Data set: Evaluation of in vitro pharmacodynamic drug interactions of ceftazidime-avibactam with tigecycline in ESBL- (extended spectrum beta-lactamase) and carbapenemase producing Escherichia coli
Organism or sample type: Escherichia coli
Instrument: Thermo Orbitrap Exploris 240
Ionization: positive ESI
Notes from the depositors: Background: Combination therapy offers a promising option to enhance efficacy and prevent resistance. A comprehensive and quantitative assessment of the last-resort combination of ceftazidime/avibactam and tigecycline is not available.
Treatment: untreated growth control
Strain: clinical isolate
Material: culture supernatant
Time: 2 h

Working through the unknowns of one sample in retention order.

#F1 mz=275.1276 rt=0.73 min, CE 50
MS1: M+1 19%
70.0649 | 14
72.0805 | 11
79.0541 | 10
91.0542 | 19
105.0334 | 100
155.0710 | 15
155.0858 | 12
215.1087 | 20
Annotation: Fragments with one fitting formula: 155.0858 C12H11+, 91.0542 C7H7+, 79.0541 C6H7+, 72.0805 C4H10N+, 70.0649 C4H8N+.

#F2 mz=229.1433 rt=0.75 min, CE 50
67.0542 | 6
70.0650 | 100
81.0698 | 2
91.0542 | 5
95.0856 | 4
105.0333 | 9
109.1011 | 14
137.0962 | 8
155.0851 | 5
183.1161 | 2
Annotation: Fragments with one fitting formula: 137.0962 C9H13O+, 109.1011 C8H13+, 70.0650 C4H8N+, 67.0542 C5H7+. The spectrum may be mixed.

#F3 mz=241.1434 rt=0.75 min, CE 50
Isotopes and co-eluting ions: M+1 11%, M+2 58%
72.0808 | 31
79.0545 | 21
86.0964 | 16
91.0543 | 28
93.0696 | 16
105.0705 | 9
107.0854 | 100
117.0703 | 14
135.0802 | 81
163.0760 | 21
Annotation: Fragments with one fitting formula: 135.0802 C9H11O+, 107.0854 C8H11+, 93.0696 C7H9+, 91.0543 C7H7+, 86.0964 C5H12N+, 79.0545 C6H7+, 72.0808 C4H10N+.

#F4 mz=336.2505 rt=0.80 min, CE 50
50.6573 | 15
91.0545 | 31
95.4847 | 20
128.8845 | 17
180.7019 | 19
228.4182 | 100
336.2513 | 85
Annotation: Composition C18H35NNaO3+; not identified further. This ion alone may not settle the call. Some main peaks are unassigned, so the spectrum may be mixed. The spectrum may be mixed.

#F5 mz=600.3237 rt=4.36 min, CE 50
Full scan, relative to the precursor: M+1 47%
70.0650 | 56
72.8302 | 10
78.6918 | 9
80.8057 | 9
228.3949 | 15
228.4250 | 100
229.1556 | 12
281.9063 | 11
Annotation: Best ion formula, uncertain: C27H46N5O10+. A better scan would help confirm this. Some main peaks are unassigned, so the spectrum may be mixed.

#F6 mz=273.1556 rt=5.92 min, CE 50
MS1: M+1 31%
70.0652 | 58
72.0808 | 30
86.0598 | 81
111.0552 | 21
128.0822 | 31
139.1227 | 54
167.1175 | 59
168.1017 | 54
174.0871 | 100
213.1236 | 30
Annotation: Fragments with one fitting formula: 174.0871 C6H12N3O3+, 168.1017 C9H14NO2+, 167.1175 C9H15N2O+, 139.1227 C8H15N2+, 128.0822 C5H10N3O+, 111.0552 C5H7N2O+, 86.0598 C4H8NO+, 72.0808 C4H10N+, 70.0652 C4H8N+.

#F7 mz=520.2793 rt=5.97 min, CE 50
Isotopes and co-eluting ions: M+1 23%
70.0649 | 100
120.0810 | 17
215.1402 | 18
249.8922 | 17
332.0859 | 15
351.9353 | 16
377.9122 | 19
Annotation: Fragments with one fitting formula: 120.0810 C8H10N+, 70.0649 C4H8N+.

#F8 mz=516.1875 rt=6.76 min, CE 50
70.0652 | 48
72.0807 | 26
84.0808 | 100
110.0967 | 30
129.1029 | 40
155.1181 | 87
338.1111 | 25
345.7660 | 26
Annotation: Fragments with one fitting formula: 155.1181 C8H15N2O+, 110.0967 C7H12N+, 84.0808 C5H10N+, 72.0807 C4H10N+, 70.0652 C4H8N+.

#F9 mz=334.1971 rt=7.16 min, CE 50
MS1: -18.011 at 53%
56.0493 | 20 [C3H6N+]
58.0654 | 19 [C3H8N+]
70.0654 | 16 [C4H8N+]
74.0599 | 100 [C3H8NO+]
86.0962 | 24 [C5H12N+]
130.0864 | 70 [C6H12NO2+]
Annotation: Likely formula C14H27N3O6 ([M+H]+, ion C14H28N3O6+).
Structure candidates for C14H27N3O6 [M+H]+, most likely first: Thr-Ile-Thr, CCC(C)C(NC(=O)C(N)C(C)O)C(=O)NC(C(=O)O)C(C)O (0.05); Thr-Thr-Leu, CC(C)CC(NC(=O)C(NC(=O)C(N)C(C)O)C(C)O)C(=O)O (0.04); Thr-Thr-Ile, CCC(C)C(NC(=O)C(NC(=O)C(N)C(C)O)C(C)O)C(=O)O (0.04); Ile-Thr-Thr, CCC(C)C(N)C(=O)NC(C(=O)NC(C(=O)O)C(C)O)C(C)O (0.04); none of these (0.83)

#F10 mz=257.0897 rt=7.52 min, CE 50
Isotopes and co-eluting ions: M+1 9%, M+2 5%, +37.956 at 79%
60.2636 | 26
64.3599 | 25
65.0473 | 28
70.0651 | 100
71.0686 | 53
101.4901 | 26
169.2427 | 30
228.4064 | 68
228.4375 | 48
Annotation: Best ion formula, uncertain: C9H18KN2O4+. This ion alone may not settle the call. Some main peaks are unassigned, so the spectrum may be mixed.

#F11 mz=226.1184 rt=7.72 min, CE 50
70.0651 | 57 [C4H8N+]
84.0809 | 19 [C5H10N+]
95.0601 | 21 [C5H7N2+]
110.0709 | 60 [C5H8N3+]
111.0751 | 27
125.0705 | 60 [C6H9N2O+]
154.0746 | 18
180.0953 | 24
180.1133 | 100 [C9H14N3O+]
209.1288 | 79
Annotation: Best ion formula, uncertain: C10H16N3O3+. The spectrum may be mixed.

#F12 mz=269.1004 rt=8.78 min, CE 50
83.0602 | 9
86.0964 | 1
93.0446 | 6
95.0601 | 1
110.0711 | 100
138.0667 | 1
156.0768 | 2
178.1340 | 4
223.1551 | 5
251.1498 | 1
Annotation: Fragments with one fitting formula: 110.0711 C5H8N3+, 93.0446 C5H5N2+, 83.0602 C4H7N2+. The spectrum may be mixed.

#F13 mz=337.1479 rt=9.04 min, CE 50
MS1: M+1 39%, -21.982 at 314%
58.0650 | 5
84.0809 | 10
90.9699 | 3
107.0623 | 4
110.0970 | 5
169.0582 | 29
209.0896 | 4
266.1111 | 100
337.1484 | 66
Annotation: Fragments with one fitting formula: 84.0809 C5H10N+.

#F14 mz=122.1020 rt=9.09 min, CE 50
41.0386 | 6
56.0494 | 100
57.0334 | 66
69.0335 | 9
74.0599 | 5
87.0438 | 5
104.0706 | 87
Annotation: Not annotated. The spectrum may be mixed.

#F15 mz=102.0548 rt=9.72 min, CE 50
56.0494 | 100 [C3H6N+]
78.5831 | 4
84.0444 | 7 [C4H6NO+]
102.0553 | 12 [C4H8NO2+ (precursor)]
Annotation: Composition C4H8NO2+; not identified further. Possibly formed in the source.

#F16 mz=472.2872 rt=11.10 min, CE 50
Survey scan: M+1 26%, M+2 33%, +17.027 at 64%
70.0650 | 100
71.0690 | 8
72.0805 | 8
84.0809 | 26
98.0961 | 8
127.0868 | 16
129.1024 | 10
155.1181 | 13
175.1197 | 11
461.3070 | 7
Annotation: Fragments with one fitting formula: 155.1181 C8H15N2O+, 129.1024 C6H13N2O+, 127.0868 C6H11N2O+, 98.0961 C6H12N+, 84.0809 C5H10N+, 72.0805 C4H10N+, 70.0650 C4H8N+. Candidate ion formulas, none certain: C20H38N7O6+, score 0.11.

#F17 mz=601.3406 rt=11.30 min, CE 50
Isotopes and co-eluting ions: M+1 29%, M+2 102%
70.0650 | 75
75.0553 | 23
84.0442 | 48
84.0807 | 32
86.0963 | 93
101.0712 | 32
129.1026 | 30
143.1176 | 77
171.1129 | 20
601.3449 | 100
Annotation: Fragments with one fitting formula: 171.1129 C8H15N2O2+, 143.1176 C7H15N2O+, 129.1026 C6H13N2O+, 101.0712 C4H9N2O+, 86.0963 C5H12N+, 84.0807 C5H10N+, 84.0442 C4H6NO+, 75.0553 C2H7N2O+, 70.0650 C4H8N+. Candidate ion formulas, none certain: C33H42FN8O2+, score 0.11.

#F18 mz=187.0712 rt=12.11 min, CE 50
70.0650 | 29 [C4H8N+]
76.0393 | 11 [C2H6NO2+]
76.4476 | 3
84.0443 | 100 [C4H6NO+]
98.3722 | 3
Annotation: Composition C7H11N2O4+; not identified further.
Structure candidates, most likely first: NC(CCC(=O)O)C(=O)NCC(=O)O as [M+H-H2O]+ (0.12); Pyroglutamylglycine, O=C(O)CNC(=O)C1CCC(O)=N1 as [M+H]+ (0.08); none of these (0.80)

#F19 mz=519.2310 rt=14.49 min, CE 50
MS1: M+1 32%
70.0651 | 40 [C4H8N+]
75.7835 | 12
87.7108 | 13
110.0714 | 82 [C5H8N3+]
156.0767 | 36 [C6H10N3O2+]
198.7174 | 12
228.4171 | 100
Annotation: Composition C22H31N8O7+; not identified further. A better scan would help confirm this.

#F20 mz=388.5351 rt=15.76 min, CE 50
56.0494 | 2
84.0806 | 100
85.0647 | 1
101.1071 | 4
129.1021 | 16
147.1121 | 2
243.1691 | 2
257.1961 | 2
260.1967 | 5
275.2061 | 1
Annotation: Fragments with one fitting formula: 129.1021 C6H13N2O+, 84.0806 C5H10N+. The spectrum may be mixed.

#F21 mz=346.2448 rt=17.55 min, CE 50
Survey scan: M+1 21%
61.9472 | 25
71.0340 | 30
84.0809 | 100 [C5H10N+]
129.1026 | 56 [C6H13N2O+]
162.0680 | 29 [C10H10O2+•]
167.2191 | 29
313.9435 | 23
Annotation: Best ion formula, uncertain: C15H32N5O4+. A better scan would help confirm this.
Structure candidates for C15H31N5O4 [M+H]+, most likely first: Lys-Lys-Ala, CC(NC(=O)C(CCCCN)NC(=O)C(N)CCCCN)C(=O)O (0.27); Ala-Lys-Lys, CC(N)C(=O)NC(CCCCN)C(=O)NC(CCCCN)C(=O)O (0.05); lysylalanyllysine, CC(NC(=O)C(N)CCCCN)C(=O)NC(CCCCN)C(=O)O (0.05); none of these (0.63)
